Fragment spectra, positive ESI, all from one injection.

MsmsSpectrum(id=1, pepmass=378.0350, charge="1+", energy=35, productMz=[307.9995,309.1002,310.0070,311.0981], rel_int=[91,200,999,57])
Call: Likely inorganic or metal-containing ion. This scan alone may not settle the call. Confidence 0.78. Retention time: 1.5 min.

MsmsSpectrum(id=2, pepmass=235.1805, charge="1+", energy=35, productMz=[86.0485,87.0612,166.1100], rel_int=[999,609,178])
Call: Best ion formula, uncertain: C14H23N2O+. Confidence 0.61. Retention time: 1.6 min.

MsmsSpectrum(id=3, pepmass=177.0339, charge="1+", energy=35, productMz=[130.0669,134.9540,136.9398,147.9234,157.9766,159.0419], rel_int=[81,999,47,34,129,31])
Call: Likely inorganic or metal-containing ion. Confidence 0.80. Retention time: 1.5 min.

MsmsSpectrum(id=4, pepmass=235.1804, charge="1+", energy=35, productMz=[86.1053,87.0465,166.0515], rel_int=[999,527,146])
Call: Best ion formula, uncertain: C14H23N2O+. This scan alone may not settle the call. Some main peaks are unassigned, so the spectrum may be mixed. Retention time: 1.5 min.

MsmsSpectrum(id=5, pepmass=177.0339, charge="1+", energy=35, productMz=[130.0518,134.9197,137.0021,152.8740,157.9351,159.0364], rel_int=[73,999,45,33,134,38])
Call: Likely inorganic or metal-containing ion. This scan alone may not settle the call. Confidence 0.78. Retention time: 1.7 min.

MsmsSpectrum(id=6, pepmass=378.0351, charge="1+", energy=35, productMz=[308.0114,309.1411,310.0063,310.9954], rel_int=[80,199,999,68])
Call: Likely inorganic or metal-containing ion. This scan alone may not settle the call. Confidence 0.78. Retention time: 1.6 min.

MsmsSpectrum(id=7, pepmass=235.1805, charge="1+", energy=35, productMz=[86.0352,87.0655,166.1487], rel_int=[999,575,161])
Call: Best ion formula, uncertain: C14H23N2O+. This scan alone may not settle the call. Some main peaks are unassigned, so the spectrum may be mixed. Retention time: 1.6 min.

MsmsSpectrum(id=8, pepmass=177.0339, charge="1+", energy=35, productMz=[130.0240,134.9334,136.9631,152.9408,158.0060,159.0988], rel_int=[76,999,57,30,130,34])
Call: Likely inorganic or metal-containing ion. This scan alone may not settle the call. Confidence 0.78. Retention time: 1.5 min.

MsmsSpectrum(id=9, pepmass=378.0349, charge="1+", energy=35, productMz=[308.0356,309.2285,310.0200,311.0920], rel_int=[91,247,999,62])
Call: Likely inorganic or metal-containing ion. This scan alone may not settle the call. Confidence 0.78. Retention time: 1.6 min.

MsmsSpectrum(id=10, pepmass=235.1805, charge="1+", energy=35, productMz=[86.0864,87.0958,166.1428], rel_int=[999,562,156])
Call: Best ion formula, uncertain: C14H23N2O+. This scan alone may not settle the call. Some main peaks are unassigned, so the spectrum may be mixed. Retention time: 1.5 min.

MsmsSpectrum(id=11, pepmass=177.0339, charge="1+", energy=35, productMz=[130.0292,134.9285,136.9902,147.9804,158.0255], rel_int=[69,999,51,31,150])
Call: Likely inorganic or metal-containing ion. This scan alone may not settle the call. Confidence 0.78. Retention time: 1.6 min.

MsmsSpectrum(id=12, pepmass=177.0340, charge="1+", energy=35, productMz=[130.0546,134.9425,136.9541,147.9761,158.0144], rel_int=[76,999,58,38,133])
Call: Likely inorganic or metal-containing ion. Confidence 0.80. Retention time: 1.6 min.

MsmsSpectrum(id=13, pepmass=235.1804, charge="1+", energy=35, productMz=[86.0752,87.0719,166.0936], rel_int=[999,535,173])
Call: Best ion formula, uncertain: C14H23N2O+. This scan alone may not settle the call. Some main peaks are unassigned, so the spectrum may be mixed. Retention time: 1.6 min.

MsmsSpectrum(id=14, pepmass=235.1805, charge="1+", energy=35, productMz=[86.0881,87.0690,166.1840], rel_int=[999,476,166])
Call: Best ion formula, uncertain: C14H23N2O+. This scan alone may not settle the call. Some main peaks are unassigned, so the spectrum may be mixed. Retention time: 1.7 min.

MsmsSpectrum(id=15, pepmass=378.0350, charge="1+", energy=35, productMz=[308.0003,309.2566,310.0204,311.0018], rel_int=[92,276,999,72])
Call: Likely inorganic or metal-containing ion. This scan alone may not settle the call. Confidence 0.78. Retention time: 1.7 min.

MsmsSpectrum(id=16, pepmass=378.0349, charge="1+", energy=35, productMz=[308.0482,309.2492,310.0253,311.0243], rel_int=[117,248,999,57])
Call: Likely inorganic or metal-containing ion. This scan alone may not settle the call. Confidence 0.78. Retention time: 1.5 min.

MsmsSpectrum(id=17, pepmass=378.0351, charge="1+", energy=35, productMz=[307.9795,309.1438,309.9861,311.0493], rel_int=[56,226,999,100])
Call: Likely inorganic or metal-containing ion. This scan alone may not settle the call. Confidence 0.78. Retention time: 1.6 min.

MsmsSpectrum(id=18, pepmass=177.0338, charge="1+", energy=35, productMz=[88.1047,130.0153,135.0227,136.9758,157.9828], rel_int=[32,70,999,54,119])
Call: Likely inorganic or metal-containing ion. This scan alone may not settle the call. Confidence 0.78. Retention time: 1.5 min.

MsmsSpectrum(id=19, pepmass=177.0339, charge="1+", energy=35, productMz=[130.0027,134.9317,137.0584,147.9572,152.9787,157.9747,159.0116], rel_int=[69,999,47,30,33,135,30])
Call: Likely inorganic or metal-containing ion. This scan alone may not settle the call. Confidence 0.78. Retention time: 1.6 min.

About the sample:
Listed for the study as a whole: Jatropha curcas, blank sample
Acquired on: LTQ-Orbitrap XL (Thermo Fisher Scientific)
Sample: tissue: fruit; isolate: KDRI2022_SE15_JC0003; dev stage: stage 3; organism: Jatropha curcas
Data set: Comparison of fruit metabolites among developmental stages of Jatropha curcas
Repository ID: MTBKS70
